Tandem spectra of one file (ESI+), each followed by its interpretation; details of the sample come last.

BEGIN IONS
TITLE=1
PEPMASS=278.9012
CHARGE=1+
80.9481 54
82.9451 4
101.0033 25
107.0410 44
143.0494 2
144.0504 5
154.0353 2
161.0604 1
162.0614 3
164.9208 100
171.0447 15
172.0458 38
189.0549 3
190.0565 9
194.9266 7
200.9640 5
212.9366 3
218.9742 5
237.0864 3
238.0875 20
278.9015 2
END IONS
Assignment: Likely inorganic or metal-containing ion. This scan alone may not settle the call. Estimated probability 0.78. Retention 39 s.

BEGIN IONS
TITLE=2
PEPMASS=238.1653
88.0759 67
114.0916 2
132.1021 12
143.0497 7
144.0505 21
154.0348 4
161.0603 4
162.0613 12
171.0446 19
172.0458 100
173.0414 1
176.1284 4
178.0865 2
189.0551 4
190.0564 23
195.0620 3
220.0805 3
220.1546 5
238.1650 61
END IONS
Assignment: Composition C10H24NO5+; not identified further. This scan alone may not settle the call. Some main peaks are unassigned, so the spectrum may be mixed. Retention 56 s.

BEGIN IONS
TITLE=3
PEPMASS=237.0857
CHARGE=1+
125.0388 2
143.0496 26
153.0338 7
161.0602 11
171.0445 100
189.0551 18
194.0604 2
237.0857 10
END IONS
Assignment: Probably not a sample metabolite as such: calcium adduct ion, CaC11H19NS+. Estimated probability 0.50. Retention 54 s.

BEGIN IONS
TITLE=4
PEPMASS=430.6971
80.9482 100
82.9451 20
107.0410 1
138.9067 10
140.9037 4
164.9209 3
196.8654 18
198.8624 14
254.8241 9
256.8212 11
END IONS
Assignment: Likely inorganic or metal-containing ion. Estimated probability 0.80. Retention 40 s.

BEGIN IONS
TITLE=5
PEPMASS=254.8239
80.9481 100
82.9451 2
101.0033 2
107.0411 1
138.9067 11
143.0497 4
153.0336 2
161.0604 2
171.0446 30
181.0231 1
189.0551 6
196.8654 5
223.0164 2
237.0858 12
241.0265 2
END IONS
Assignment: Probably not a sample metabolite as such: salt cluster ion, Cl4Na5+. Estimated probability 0.96. Retention 40 s.

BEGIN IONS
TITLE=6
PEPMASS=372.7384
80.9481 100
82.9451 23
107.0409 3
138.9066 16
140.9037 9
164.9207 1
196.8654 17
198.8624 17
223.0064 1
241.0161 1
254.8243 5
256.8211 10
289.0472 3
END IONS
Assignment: Likely inorganic or metal-containing ion. Estimated probability 0.80. Retention 40 s.

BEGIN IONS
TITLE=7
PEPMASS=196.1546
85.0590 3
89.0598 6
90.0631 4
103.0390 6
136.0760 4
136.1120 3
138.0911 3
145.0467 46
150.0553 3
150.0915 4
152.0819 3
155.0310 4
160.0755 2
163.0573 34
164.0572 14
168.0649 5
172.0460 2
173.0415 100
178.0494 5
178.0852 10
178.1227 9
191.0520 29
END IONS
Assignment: Tentative composition C8H22NO4+. This ion alone may not settle the call. Some main peaks are unassigned, so the spectrum may be mixed. Retention 60 s.

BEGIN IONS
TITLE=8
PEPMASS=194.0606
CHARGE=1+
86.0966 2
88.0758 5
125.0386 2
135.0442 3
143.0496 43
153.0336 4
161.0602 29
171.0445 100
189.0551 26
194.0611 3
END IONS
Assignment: Probably not a sample metabolite as such: calcium adduct ion, CaC7H12N3O+. Estimated probability 0.75. Retention 56 s.

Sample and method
Source given for the study: environmental samples
Instrument: Q Exactive
Sample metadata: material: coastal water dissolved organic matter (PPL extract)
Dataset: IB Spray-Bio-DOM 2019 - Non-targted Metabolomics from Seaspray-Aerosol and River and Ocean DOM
